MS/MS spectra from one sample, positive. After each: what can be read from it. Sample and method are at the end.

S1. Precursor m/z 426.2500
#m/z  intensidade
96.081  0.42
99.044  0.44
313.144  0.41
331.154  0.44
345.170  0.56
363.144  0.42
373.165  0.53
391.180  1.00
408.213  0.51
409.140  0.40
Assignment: Tentative composition C22H36NO7+. A better scan would help confirm this. Much of the strong signal is not assigned to this ion. Retention time: 6.1 min.

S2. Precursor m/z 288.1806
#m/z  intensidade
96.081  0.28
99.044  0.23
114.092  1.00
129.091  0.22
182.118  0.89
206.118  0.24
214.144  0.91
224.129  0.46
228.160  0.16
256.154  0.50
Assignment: Tentative composition C14H26NO5+. A better scan would help confirm this. Confidence 0.64. Retention time: 6.1 min.
Annotated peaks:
  96.081 = C6H10N+
  99.044 = C5H7O2+
  114.092 = C6H12NO+
  129.091 = C7H13O2+
  182.118 = C10H16NO2+
  206.118 = C12H16NO2+
  214.144 = C11H20NO3+
  224.129 = C12H18NO3+
  228.160 = C12H22NO3+
  256.154 = C13H22NO4+

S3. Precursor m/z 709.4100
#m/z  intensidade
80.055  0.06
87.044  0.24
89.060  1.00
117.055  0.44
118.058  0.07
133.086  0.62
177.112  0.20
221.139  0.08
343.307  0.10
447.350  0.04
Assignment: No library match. No confident formula. By mass alone: 133.086 C6H13O3+, 117.055 C5H9O3+, 89.060 C4H9O2+, 87.044 C4H7O2+. Often a marker: 133.086 (polyethylene glycol unit), 89.060 (polyethylene glycol unit); isomers are possible. Retention time: 6.1 min.

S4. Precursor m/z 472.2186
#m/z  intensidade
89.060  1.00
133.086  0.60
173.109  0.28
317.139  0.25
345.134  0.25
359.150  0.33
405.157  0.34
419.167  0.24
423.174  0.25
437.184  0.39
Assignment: Ion C22H34NO10+, likely [M+NH4]+ of C22H30O10; structure open. Confidence 0.86. Retention time: 6.2 min.
Annotated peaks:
  89.060 = C4H9O2+
  133.086 = C6H13O3+
  345.134 = C19H21O6+
  359.150 = C20H23O6+

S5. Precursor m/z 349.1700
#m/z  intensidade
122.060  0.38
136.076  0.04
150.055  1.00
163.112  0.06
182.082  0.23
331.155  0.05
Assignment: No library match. No confident formula. By mass alone: 163.112 C11H15O+, 122.060 C7H8NO+. Retention time: 6.2 min.

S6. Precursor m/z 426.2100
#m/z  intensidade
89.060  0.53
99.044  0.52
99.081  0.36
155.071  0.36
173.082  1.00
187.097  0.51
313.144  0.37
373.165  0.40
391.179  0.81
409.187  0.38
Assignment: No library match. No confident formula. By mass alone: 155.071 C8H11O3+, 99.081 C6H11O+, 99.044 C5H7O2+, 89.060 C4H9O2+. Often a marker: 89.060 (polyethylene glycol unit); isomers are possible. Retention time: 6.2 min.

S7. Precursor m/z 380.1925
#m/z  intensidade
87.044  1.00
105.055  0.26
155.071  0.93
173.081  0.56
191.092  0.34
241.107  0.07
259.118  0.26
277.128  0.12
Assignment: [M+NH4]+ of C16H26O9, probably CC(O)CC(=O)OC(C)CC(=O)OC(C)CC(=O)OC(C)CC(=O)O. Likely class: Carboxylic acids and derivatives. Confidence 0.71. Retention time: 6.2 min.
Chance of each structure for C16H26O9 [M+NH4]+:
  CC(O)CC(=O)OC(C)CC(=O)OC(C)CC(=O)OC(C)CC(=O)O, p=0.71
  other, p=0.29
Annotated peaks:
  87.044 = C4H7O2+
  105.055 = C4H9O3+
  155.071 = C8H11O3+
  173.081 = C8H13O4+
  191.092 = C8H15O5+
  259.118 = C12H19O6+
  277.128 = C12H21O7+

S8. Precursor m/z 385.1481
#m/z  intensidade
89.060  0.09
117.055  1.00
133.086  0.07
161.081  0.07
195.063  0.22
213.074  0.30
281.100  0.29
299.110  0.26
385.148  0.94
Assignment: Tentatively CC(O)CC(=O)OC(C)CC(=O)OC(C)CC(=O)OC(C)CC(=O)O (C16H26O9, [M+Na]+). Confidence 0.56. Retention time: 6.2 min.
Chance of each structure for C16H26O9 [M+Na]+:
  CC(O)CC(=O)OC(C)CC(=O)OC(C)CC(=O)OC(C)CC(=O)O, p=0.56
  other, p=0.44
Annotated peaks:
  89.060 = C4H9O2+
  117.055 = C5H9O3+
  133.086 = C6H13O3+
  161.081 = C7H13O4+
  195.063 = C8H12NaO4+
  213.074 = C8H14NaO5+
  281.100 = C12H18NaO6+
  299.110 = C12H20NaO7+
  385.148 = C16H26NaO9+ (precursor)

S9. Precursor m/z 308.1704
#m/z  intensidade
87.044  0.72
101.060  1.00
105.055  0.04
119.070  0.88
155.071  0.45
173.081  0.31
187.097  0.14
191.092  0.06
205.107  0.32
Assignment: Tentatively COC(=O)CC(C)OC(=O)CC(C)OC(=O)CC(C)O (C13H22O7, [M+NH4]+). Confidence 0.51. Retention time: 6.2 min.
Chance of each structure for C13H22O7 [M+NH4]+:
  COC(=O)CC(C)OC(=O)CC(C)OC(=O)CC(C)O, p=0.51
  other, p=0.49
Annotated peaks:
  87.044 = C4H7O2+
  101.060 = C5H9O2+
  105.055 = C4H9O3+
  119.070 = C5H11O3+
  155.071 = C8H11O3+
  173.081 = C8H13O4+
  187.097 = C9H15O4+
  191.092 = C8H15O5+
  205.107 = C9H17O5+

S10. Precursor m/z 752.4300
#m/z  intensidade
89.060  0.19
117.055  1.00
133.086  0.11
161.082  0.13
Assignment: Tentatively COC(=O)COCCOCCOCCOCCOCCOCCOCCOCCOCCOCCOCCOCCOCCOCC(=O)OC (C32H62O18, [M+NH4]+). Likely class: Carboxylic acids and derivatives. Confidence 0.60. Retention time: 6.2 min.
Chance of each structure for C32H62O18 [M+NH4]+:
  COC(=O)COCCOCCOCCOCCOCCOCCOCCOCCOCCOCCOCCOCCOCCOCC(=O)OC, p=0.60
  O=C(O)CCOCCOCCOCCOCCOCCOCCOCCOCCOCCOCCOCCOCCOCCOCCC(=O)O, p=0.11
  other, p=0.29
Annotated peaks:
  89.060 = C4H9O2+
  117.055 = C5H9O3+
  133.086 = C6H13O3+
  161.082 = C7H13O4+

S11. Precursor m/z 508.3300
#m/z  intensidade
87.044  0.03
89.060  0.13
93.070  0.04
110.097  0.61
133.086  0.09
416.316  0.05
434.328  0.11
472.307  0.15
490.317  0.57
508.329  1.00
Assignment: Ion C28H46NO7+, likely [M+H]+ of C28H45NO7; structure open. Confidence 0.85. Retention time: 6.2 min.
Annotated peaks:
  87.044 = C4H7O2+
  93.070 = C7H9+
  110.097 = C7H12N+
  416.316 = C26H42NO3+
  434.328 = C26H44NO4+
  472.307 = C28H42NO5+
  490.317 = C28H44NO6+
  508.329 = C28H46NO7+ (precursor)

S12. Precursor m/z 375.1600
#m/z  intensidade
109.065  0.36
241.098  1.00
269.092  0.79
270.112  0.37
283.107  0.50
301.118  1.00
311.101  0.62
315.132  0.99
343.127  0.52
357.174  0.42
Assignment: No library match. No confident formula. By mass alone: 109.065 C7H9O+. Retention time: 6.2 min.

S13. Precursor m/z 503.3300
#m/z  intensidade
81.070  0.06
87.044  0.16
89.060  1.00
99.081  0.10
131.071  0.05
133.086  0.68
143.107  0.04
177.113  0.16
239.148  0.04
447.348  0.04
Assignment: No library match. No confident formula. By mass alone: 133.086 C6H13O3+, 99.081 C6H11O+, 89.060 C4H9O2+, 87.044 C4H7O2+, 81.070 C6H9+. Often a marker: 133.086 (polyethylene glycol unit), 89.060 (polyethylene glycol unit); isomers are possible. Retention time: 6.3 min.

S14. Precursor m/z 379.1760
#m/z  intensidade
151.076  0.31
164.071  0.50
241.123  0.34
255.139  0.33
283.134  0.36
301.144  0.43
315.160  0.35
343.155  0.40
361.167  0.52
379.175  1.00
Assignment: Ion C20H27O7+, likely [M+H]+ of C20H26O7; structure open. Confidence 0.91. Retention time: 6.3 min.
Annotated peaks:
  151.076 = C9H11O2+
  241.123 = C16H17O2+
  255.139 = C17H19O2+
  283.134 = C18H19O3+
  301.144 = C18H21O4+
  315.160 = C19H23O4+
  343.155 = C20H23O5+
  379.175 = C20H27O7+ (precursor)

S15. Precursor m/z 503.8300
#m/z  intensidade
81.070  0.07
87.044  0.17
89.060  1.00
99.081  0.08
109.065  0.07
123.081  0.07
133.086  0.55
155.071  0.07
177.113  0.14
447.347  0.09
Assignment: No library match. No confident formula. By mass alone: 133.086 C6H13O3+, 123.081 C8H11O+, 109.065 C7H9O+, 99.081 C6H11O+, 89.060 C4H9O2+, 87.044 C4H7O2+, 81.070 C6H9+. Often a marker: 133.086 (polyethylene glycol unit), 89.060 (polyethylene glycol unit); isomers are possible. Retention time: 6.3 min.

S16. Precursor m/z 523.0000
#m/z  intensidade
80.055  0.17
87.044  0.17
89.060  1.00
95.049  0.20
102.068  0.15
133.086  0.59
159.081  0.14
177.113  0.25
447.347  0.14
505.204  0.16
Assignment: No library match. No confident formula. By mass alone: 133.086 C6H13O3+, 95.049 C6H7O+, 89.060 C4H9O2+, 87.044 C4H7O2+. Often a marker: 133.086 (polyethylene glycol unit), 89.060 (polyethylene glycol unit); isomers are possible. Retention time: 6.3 min.

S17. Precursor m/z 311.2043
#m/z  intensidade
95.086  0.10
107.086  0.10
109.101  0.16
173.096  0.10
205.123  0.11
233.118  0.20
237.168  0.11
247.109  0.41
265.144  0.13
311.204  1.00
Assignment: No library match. No confident formula. By mass alone: 109.101 C8H13+, 107.086 C8H11+, 95.086 C7H11+. Retention time: 6.3 min.

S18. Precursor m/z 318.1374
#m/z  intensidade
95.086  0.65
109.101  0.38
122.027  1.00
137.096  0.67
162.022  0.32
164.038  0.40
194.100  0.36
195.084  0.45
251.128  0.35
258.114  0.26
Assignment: Ion C14H24NO5S+, likely [M+H]+ of C14H23NO5S; structure open. Likely class: Carboxylic acids and derivatives. Confidence 0.79. Retention time: 6.4 min.
Annotated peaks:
  95.086 = C7H11+
  109.101 = C8H13+
  122.027 = C3H8NO2S+
  137.096 = C9H13O+
  162.022 = C5H8NO3S+
  164.038 = C5H10NO3S+
  194.100 = C11H16NS+
  195.084 = C11H15OS+
  251.128 = C14H19O4+

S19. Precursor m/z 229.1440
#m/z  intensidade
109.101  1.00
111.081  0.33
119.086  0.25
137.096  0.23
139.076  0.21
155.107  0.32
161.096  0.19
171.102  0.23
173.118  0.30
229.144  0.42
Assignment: Ion C12H21O4+, likely [M+H]+ of C12H20O4; structure open. Confidence 0.84. Retention time: 6.4 min.
Annotated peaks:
  109.101 = C8H13+
  111.081 = C7H11O+
  119.086 = C9H11+
  137.096 = C9H13O+
  139.076 = C8H11O2+
  155.107 = C9H15O2+
  161.096 = C11H13O+
  171.102 = C9H15O3+
  173.118 = C9H17O3+
  229.144 = C12H21O4+ (precursor)

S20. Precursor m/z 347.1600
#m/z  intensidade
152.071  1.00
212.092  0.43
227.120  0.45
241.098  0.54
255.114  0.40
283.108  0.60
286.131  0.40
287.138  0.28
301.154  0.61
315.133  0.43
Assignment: Reads as metal adduct ion. Confidence 0.52. Retention time: 6.4 min.

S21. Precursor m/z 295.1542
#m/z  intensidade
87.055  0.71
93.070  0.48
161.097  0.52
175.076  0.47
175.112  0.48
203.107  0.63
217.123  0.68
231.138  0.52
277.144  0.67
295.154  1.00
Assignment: Ion C16H23O5+, likely [M+H]+ of C16H22O5; structure open. Confidence 0.87. Retention time: 6.5 min.
Annotated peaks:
  93.070 = C7H9+
  161.097 = C11H13O+
  175.076 = C11H11O2+
  175.112 = C12H15O+
  203.107 = C13H15O2+
  217.123 = C14H17O2+
  231.138 = C15H19O2+
  277.144 = C16H21O4+
  295.154 = C16H23O5+ (precursor)

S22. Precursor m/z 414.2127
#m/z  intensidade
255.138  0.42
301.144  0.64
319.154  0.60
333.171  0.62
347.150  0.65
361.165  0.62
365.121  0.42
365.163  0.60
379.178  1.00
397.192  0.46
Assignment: Ion C20H32NO8+, likely [M+NH4]+ of C20H28O8; structure open. Confidence 0.97. Retention time: 6.5 min.
Annotated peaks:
  255.138 = C17H19O2+
  301.144 = C18H21O4+
  319.154 = C18H23O5+
  333.171 = C19H25O5+
  347.150 = C19H23O6+
  361.165 = C20H25O6+

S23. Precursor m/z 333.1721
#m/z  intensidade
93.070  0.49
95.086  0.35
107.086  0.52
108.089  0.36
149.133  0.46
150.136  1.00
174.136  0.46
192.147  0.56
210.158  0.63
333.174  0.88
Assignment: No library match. No confident formula. By mass alone: 149.133 C11H17+, 107.086 C8H11+, 95.086 C7H11+, 93.070 C7H9+. Retention time: 6.5 min.

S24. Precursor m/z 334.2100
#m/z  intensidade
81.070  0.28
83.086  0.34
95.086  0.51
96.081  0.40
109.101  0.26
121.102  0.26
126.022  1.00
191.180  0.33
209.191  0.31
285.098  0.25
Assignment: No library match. No confident formula. By mass alone: 121.102 C9H13+, 109.101 C8H13+, 96.081 C6H10N+, 95.086 C7H11+, 83.086 C6H11+, 81.070 C6H9+. Retention time: 6.5 min.

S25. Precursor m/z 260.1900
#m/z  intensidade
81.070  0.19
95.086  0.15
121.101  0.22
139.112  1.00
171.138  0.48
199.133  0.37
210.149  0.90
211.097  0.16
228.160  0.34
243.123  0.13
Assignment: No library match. No confident formula. By mass alone: 95.086 C7H11+, 81.070 C6H9+. Retention time: 6.5 min.

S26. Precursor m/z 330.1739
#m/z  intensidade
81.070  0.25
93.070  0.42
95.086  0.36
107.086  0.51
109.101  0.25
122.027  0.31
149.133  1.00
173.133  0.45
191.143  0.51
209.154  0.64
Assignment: Ion C16H28NO4S+, likely [M+H]+ of C16H27NO4S; structure open. Confidence 0.89. Retention time: 6.5 min.
Annotated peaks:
  81.070 = C6H9+
  93.070 = C7H9+
  95.086 = C7H11+
  107.086 = C8H11+
  109.101 = C8H13+
  122.027 = C3H8NO2S+
  149.133 = C11H17+
  173.133 = C13H17+
  191.143 = C13H19O+
  209.154 = C13H21O2+

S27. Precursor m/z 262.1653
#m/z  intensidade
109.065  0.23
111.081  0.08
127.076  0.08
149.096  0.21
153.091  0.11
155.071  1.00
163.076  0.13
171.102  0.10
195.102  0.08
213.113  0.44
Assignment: Ion C12H24NO5+, likely [M+NH4]+ of C12H20O5; structure open. Confidence 0.99. Retention time: 6.5 min.
Annotated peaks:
  109.065 = C7H9O+
  111.081 = C7H11O+
  127.076 = C7H11O2+
  149.096 = C10H13O+
  153.091 = C9H13O2+
  163.076 = C10H11O2+
  171.102 = C9H15O3+
  195.102 = C11H15O3+
  213.113 = C11H17O4+

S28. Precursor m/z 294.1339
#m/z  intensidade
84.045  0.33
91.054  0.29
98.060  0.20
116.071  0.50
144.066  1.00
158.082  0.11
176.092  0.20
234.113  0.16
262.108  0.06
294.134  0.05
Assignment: Tentatively dimethyl 2-[(2-phenylacetyl)amino]pentanedioate, COC(=O)CCC(NC(=O)Cc1ccccc1)C(=O)OC (C15H19NO5, [M+H]+). Likely class: Carboxylic acids and derivatives. Confidence 0.57. Retention time: 6.5 min.
Chance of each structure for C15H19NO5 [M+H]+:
  dimethyl 2-[(2-phenylacetyl)amino]pentanedioate, COC(=O)CCC(NC(=O)Cc1ccccc1)C(=O)OC, p=0.57
  2-(3-phenylpropanoylamino)hexanedioic acid, O=C(O)CCCC(NC(=O)CCc1ccccc1)C(=O)O, p=0.09
  other, p=0.34
Annotated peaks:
  84.045 = C4H6NO+
  91.054 = C7H7+
  98.060 = C5H8NO+
  116.071 = C5H10NO2+
  144.066 = C6H10NO3+
  158.082 = C7H12NO3+
  176.092 = C7H14NO4+
  234.113 = C13H16NO3+
  262.108 = C14H16NO4+
  294.134 = C15H20NO5+ (precursor)

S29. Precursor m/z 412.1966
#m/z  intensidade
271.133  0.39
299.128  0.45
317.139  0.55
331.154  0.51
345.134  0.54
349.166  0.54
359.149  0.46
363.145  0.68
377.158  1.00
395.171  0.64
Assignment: Composition C20H30NO8+; not identified further. Confidence 1.00. Retention time: 6.5 min.
Annotated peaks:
  271.133 = C17H19O3+
  299.128 = C18H19O4+
  317.139 = C18H21O5+
  331.154 = C19H23O5+
  345.134 = C19H21O6+
  349.166 = C19H25O6+
  359.149 = C20H23O6+
  363.145 = C19H23O7+
  395.171 = C20H27O8+

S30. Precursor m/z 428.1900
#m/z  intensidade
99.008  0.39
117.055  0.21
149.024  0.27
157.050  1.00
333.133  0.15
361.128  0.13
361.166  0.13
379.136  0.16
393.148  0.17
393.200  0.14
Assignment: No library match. No confident formula. By mass alone: 157.050 C7H9O4+, 117.055 C5H9O3+, 99.008 C4H3O3+. Retention time: 6.6 min.

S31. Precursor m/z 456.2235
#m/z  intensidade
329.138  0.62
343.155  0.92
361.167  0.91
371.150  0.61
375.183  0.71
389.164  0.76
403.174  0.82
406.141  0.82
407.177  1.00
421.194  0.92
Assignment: Composition C22H34NO9+; not identified further. A better scan would help confirm this. Retention time: 6.6 min.

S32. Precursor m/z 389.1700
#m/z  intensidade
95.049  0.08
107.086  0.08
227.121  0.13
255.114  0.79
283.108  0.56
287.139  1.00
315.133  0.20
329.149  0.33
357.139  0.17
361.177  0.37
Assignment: Ion C20H25N2O6+, likely [M+H]+ of C20H24N2O6; structure open. Confidence 0.88. Retention time: 6.6 min.
Annotated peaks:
  95.049 = C6H7O+
  107.086 = C8H11+
  255.114 = C15H15N2O2+
  283.108 = C16H15N2O3+
  287.139 = C16H19N2O3+
  361.177 = C19H25N2O5+

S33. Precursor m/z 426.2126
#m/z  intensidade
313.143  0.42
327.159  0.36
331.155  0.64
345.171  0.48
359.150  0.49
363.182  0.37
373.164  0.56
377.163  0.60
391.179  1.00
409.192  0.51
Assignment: Ion C21H32NO8+, likely [M+NH4]+ of C21H28O8; structure open. Confidence 0.96. Retention time: 6.6 min.
Annotated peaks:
  313.143 = C19H21O4+
  327.159 = C20H23O4+
  331.155 = C19H23O5+
  345.171 = C20H25O5+
  359.150 = C20H23O6+
  363.182 = C20H27O6+
  373.164 = C21H25O6+

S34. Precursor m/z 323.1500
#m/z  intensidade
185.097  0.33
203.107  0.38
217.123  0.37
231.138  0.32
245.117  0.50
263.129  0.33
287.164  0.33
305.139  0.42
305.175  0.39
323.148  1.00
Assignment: Ion C17H23O6+, likely [M+H]+ of C17H22O6; structure open. Confidence 0.87. Retention time: 6.6 min.
Annotated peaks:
  185.097 = C13H13O+
  203.107 = C13H15O2+
  217.123 = C14H17O2+
  231.138 = C15H19O2+
  245.117 = C15H17O3+
  263.129 = C15H19O4+
  305.139 = C17H21O5+
  323.148 = C17H23O6+ (precursor)

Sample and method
Source given for the study: environmental samples
Instrument: Q Exactive
This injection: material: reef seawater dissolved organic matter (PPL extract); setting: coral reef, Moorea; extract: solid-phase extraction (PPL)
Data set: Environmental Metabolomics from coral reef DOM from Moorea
